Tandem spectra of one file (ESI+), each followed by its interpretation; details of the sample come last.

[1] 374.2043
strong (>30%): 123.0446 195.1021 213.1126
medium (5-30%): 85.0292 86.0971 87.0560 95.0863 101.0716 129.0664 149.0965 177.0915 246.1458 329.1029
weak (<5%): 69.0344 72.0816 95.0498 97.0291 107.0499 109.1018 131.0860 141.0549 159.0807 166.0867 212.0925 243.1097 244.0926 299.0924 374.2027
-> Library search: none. No confident formula. Fragments with one fitting formula: 129.0664 C5H9N2O2+, 123.0446 C7H7O2+, 101.0716 C4H9N2O+, 95.0863 C7H11+, 87.0560 C3H7N2O+, 86.0971 C5H12N+, 85.0292 C4H5O2+. Retention 288 s.

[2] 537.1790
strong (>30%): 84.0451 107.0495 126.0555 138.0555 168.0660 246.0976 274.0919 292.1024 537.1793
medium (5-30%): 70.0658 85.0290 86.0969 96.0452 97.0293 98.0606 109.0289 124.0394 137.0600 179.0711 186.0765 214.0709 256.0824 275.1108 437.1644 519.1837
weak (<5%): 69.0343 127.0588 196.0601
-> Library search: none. No confident formula. Fragments with one fitting formula: 168.0660 C8H10NO3+, 138.0555 C7H8NO2+, 126.0555 C6H8NO2+, 109.0289 C6H5O2+, 107.0495 C7H7O+, 98.0606 C5H8NO+, 97.0293 C5H5O2+, 96.0452 C5H6NO+, 86.0969 C5H12N+, 85.0290 C4H5O2+, 84.0451 C4H6NO+, 70.0658 C4H8N+. Commonly read as 84.0451 (glutamate or glutamine fragment), 70.0658 (proline immonium), though other structures fit. Retention 288 s.

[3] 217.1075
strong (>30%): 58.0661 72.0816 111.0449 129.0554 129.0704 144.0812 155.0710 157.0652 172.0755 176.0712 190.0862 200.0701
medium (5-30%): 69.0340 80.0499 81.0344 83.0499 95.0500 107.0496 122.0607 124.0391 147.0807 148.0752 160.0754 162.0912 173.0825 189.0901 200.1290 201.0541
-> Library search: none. No confident formula. Fragments with one fitting formula: 155.0710 C8H11O3+, 144.0812 C10H10N+, 129.0554 C6H9O3+, 122.0607 C7H8NO+, 111.0449 C6H7O2+, 95.0500 C6H7O+, 83.0499 C5H7O+, 81.0344 C5H5O+, 80.0499 C5H6N+, 72.0816 C4H10N+, 69.0340 C4H5O+. Retention 288 s.

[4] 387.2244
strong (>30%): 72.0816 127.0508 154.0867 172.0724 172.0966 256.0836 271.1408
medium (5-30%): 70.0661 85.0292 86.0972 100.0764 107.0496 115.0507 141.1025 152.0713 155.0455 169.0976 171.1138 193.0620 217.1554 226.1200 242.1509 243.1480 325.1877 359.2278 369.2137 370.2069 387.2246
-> Ion C17H31N4O6+, likely [M+H]+ of C17H30N4O6; structure open. Confidence 0.81. Retention 289 s.
Assigned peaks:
- 70.0661: C4H8N+
- 72.0816: C4H10N+
- 85.0292: C4H5O2+
- 86.0972: C5H12N+
- 100.0764: C5H10NO+
- 107.0496: C7H7O+
- 115.0507: C4H7N2O2+
- 127.0508: C5H7N2O2+
- 141.1025: C7H13N2O+
- 152.0713: C8H10NO2+
- 154.0867: C8H12NO2+
- 155.0455: C6H7N2O3+
- 169.0976: C8H13N2O2+
- 171.1138: C8H15N2O2+
- 172.0724: C6H10N3O3+
- 193.0620: C9H9N2O3+ loss of C8H22N2O3
- 217.1554: C10H21N2O3+ loss of C7H10N2O3
- 226.1200: C10H16N3O3+ loss of C7H15NO3
- 242.1509: C11H20N3O3+ loss of C6H11NO3
- 256.0836: C11H14NO6+ loss of C6H17N3
- 271.1408: C11H19N4O4+ loss of C6H12O2
- 387.2246: precursor

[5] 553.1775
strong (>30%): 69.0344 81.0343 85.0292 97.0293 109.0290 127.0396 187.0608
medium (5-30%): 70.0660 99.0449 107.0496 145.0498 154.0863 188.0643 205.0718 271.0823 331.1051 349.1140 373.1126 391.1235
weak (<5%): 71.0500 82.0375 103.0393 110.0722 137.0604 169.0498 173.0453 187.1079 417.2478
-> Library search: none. No confident formula. Fragments with one fitting formula: 127.0396 C6H7O3+, 109.0290 C6H5O2+, 107.0496 C7H7O+, 99.0449 C5H7O2+, 97.0293 C5H5O2+, 85.0292 C4H5O2+, 81.0343 C5H5O+, 70.0660 C4H8N+. Commonly read as 70.0660 (proline immonium), though other structures fit. Retention 289 s.

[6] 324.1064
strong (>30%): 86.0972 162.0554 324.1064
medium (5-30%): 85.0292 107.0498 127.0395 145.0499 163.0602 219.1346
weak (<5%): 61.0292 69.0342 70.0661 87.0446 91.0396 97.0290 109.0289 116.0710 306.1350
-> Ion C13H19NNaO7+, likely [M+Na]+ of C13H19NO7; structure open. This ion alone may not settle the call. Confidence 0.80. Retention 290 s.
Assigned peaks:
- 61.0292: C2H5O2+
- 69.0342: C4H5O+
- 70.0661: C4H8N+
- 85.0292: C4H5O2+
- 86.0972: C5H12N+
- 87.0446: C4H7O2+
- 91.0396: C3H7O3+
- 97.0290: C5H5O2+
- 107.0498: C7H7O+
- 116.0710: C5H10NO2+
- 127.0395: C6H7O3+ loss of C7H12NNaO4
- 145.0499: C6H9O4+ loss of C7H10NNaO3
- 162.0554: C9H8NO2+ loss of C4H11NaO5
- 324.1064: precursor

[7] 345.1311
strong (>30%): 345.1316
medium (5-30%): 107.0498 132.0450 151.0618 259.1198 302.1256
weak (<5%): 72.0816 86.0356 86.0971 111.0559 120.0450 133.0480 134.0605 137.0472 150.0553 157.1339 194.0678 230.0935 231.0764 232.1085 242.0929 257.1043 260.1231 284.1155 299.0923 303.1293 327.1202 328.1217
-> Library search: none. Tentative formulas, best first: C15H17N6O4+ 0.82; C15H25N2O3S2+ 0.15. Top candidate: [M+H]+ of C15H16N6O4. Assuming C15H17N6O4+: fragment formulas: 302.1256 C14H16N5O3+, 284.1155 C14H14N5O2+, 259.1198 C13H15N4O2+, 257.1043 C13H13N4O2+, 242.0929 C13H12N3O2+, 232.1085 C12H14N3O2+, 230.0935 C12H12N3O2+, 194.0678 C7H8N5O2+, 151.0618 C6H7N4O+, 150.0553 C8H8NO2+, 137.0472 C5H5N4O+, 134.0605 C8H8NO+, 132.0450 C8H6NO+, 120.0450 C7H6NO+, 111.0559 C5H7N2O+, 107.0498 C7H7O+, 86.0971 C5H12N+, 72.0816 C4H10N+. Mass differences fit HNCO to 302.1256. Retention 290 s.

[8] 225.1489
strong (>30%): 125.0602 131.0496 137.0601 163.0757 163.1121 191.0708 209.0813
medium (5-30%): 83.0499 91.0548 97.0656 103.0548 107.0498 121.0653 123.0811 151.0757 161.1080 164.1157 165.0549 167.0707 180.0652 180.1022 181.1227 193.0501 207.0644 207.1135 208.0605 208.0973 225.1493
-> Ion C13H21O3+, likely [M+H]+ of C13H20O3; structure open. Confidence 0.93. Retention 291 s.
Assigned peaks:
- 83.0499: C5H7O+ loss of C8H14O2
- 91.0548: C7H7+ loss of C6H14O3
- 97.0656: C6H9O+ loss of C7H12O2
- 103.0548: C8H7+ loss of C5H14O3
- 107.0498: C7H7O+ loss of C6H14O2
- 121.0653: C8H9O+ loss of C5H12O2
- 123.0811: C8H11O+ loss of C5H10O2
- 125.0602: C7H9O2+ loss of C6H12O
- 137.0601: C8H9O2+ loss of C5H12O
- 151.0757: C9H11O2+ loss of C4H10O
- 163.0757: C10H11O2+ loss of C3H10O
- 163.1121: C11H15O+ loss of C2H6O2
- 167.0707: C9H11O3+ loss of C4H10
- 181.1227: C11H17O2+ loss of C2H4O
- 225.1493: precursor

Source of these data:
Organism or sample type: Cyrtopodium glutiniferum
Acquired on: Q Exactive Plus
Preparation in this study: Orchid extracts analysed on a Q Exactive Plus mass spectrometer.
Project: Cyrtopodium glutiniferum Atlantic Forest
